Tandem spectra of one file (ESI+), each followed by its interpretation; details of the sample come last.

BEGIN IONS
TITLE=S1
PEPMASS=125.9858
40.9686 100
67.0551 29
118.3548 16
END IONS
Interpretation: Reads as inorganic or metal-containing ion. A better scan would help confirm this. (p = 0.78). Retention 230 s.

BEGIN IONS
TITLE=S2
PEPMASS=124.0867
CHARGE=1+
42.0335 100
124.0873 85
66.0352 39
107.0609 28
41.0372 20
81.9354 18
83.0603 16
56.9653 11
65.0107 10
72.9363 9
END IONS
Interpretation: Ion C6H10N3+, likely [M+H]+ of C6H9N3; structure open. A better scan would help confirm this. (p = 0.93). Retention 244 s.
Structure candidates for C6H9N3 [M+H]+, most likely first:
14% 2,4,6-trimethyl-1,3,5-triazine, Cc1nc(C)nc(C)n1
8% Cyanomethine, Cc1cc(N)nc(C)n1
3% 2,5-dimethylpyrimidin-4-amine, Cc1ncc(C)c(N)n1
75% other
Annotated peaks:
42.0335 = C2H4N+ (loss of C4H6N2)
83.0603 = C4H7N2+ (loss of C2H3N)
107.0609 = C6H7N2+ (loss of NH3)
124.0873 = precursor

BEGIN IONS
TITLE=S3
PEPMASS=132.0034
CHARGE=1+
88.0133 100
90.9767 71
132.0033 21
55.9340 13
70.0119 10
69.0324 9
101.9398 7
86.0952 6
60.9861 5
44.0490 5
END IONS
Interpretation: Reads as salt cluster ion (C3H4NO2Na2+). A better scan would help confirm this. (p = 0.94). Retention 190 s.

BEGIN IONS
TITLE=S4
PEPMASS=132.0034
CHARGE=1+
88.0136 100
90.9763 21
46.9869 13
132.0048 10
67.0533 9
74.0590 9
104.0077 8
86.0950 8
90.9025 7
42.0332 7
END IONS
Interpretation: Reads as salt cluster ion (C3H4NO2Na2+). A better scan would help confirm this. (p = 0.95). Retention 224 s.

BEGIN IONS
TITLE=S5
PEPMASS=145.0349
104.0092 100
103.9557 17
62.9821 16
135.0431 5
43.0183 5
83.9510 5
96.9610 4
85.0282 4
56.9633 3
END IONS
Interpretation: Reads as inorganic or metal-containing ion. A better scan would help confirm this. (p = 0.78). Retention 240 s.

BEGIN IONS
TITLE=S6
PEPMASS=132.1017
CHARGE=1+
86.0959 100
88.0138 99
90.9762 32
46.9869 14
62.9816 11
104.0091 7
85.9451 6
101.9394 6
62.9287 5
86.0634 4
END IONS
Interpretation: Ion C6H14NO2+, likely [M+H]+ of C6H13NO2; structure open. Much of the strong signal is not assigned to this ion. Retention 215 s.

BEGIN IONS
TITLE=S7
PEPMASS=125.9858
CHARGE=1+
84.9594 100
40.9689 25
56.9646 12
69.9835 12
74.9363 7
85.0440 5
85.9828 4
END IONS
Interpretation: Reads as inorganic or metal-containing ion. (p = 0.80). Retention 249 s.

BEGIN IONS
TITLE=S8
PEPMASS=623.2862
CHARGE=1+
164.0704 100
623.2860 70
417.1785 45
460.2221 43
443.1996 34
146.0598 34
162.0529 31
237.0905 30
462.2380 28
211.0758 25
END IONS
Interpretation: Ion formula probably C36H39N4O6+. (p = 0.59). Retention 202 s.
Annotated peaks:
146.0598 = C9H8NO+
164.0704 = C9H10NO2+
211.0758 = C14H11O2+
237.0905 = C16H13O2+
417.1785 = C25H25N2O4+
443.1996 = C32H27O2+
460.2221 = C27H30N3O4+
462.2380 = C27H32N3O4+
623.2860 = precursor

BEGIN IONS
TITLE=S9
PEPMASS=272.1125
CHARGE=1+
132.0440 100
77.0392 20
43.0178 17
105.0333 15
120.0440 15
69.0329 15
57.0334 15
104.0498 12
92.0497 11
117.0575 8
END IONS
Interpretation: [M+H]+ of C12H17NO6; best candidate, uncertain: O=C(O)c1ccccc1NCC(O)C(O)C(O)CO. (p = 0.70). Retention 225 s.
Structure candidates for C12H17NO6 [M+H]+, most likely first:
70% O=C(O)c1ccccc1NCC(O)C(O)C(O)CO
30% other
Annotated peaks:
43.0178 = C2H3O+
57.0334 = C3H5O+
69.0329 = C4H5O+
77.0392 = C6H5+
92.0497 = C6H6N+
104.0498 = C7H6N+
105.0333 = C7H5O+
120.0440 = C7H6NO+
132.0440 = C8H6NO+

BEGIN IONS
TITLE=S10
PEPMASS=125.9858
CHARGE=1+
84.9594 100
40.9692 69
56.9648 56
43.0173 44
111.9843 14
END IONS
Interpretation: Reads as inorganic or metal-containing ion. (p = 0.80). Retention 221 s.

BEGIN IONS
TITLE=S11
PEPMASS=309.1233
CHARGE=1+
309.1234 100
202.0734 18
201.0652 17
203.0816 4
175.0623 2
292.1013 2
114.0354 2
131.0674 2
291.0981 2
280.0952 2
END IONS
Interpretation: Ion formula probably C18H17N2O3+. (p = 0.78). Retention 221 s.
Annotated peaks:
175.0623 = C10H9NO2+•
201.0652 = C11H9N2O2+
202.0734 = C11H10N2O2+•
203.0816 = C11H11N2O2+
280.0952 = C17H14NO3+ (loss of CH3N)
309.1234 = precursor

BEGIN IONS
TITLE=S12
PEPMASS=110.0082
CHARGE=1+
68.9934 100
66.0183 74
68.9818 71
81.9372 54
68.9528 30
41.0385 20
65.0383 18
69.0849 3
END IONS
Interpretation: Ion formula probably CH4NO5+. Much of the strong signal is not assigned to this ion. Retention 240 s.

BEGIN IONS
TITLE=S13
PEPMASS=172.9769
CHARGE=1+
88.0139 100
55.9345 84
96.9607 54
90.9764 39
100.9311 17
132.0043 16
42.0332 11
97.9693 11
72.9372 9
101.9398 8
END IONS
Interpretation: Reads as inorganic or metal-containing ion. (p = 0.80). Retention 245 s.

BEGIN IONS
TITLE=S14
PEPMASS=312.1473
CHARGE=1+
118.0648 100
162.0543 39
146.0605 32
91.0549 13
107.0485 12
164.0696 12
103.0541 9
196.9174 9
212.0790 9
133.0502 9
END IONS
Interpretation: Small ions: 118.0648 C8H8N+, 103.0541 C8H7+. Retention 259 s.

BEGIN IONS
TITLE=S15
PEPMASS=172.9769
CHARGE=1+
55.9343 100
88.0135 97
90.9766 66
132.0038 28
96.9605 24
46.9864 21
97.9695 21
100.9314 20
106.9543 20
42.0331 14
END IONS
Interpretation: Reads as inorganic or metal-containing ion. (p = 0.80). Retention 266 s.

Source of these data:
Organism: Aspergillus section Flavi
Mass spectrometer: Agilent Quadrupole Time-of-Flight LC/MS
Preparation in this study: Three-point inoculation on CYA, 7 days at 25 C in the dark; plugs extracted with isopropanol:ethyl acetate (1:3) with 1% formic acid, sonicated, dried, redissolved in methanol; Agilent QTOF LC-MS/MS, positive ESI.
Time: 7 days
Material: agar culture plugs
Extract: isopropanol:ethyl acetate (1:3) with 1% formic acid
Medium: Czapek yeast agar (CYA)
Study: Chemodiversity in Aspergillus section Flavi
